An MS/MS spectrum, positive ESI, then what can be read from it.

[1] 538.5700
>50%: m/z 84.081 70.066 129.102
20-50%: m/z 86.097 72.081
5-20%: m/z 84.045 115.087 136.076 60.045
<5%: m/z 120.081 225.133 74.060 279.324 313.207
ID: Unknown. tR 220 s.

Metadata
Acquired on: Q Exactive
Study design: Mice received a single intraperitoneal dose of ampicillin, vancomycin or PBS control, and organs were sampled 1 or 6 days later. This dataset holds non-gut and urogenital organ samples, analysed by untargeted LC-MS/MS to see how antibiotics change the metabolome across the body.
Sample metadata: run type: blank
Title: ABX 3D Mouse Plates 22-28
Repository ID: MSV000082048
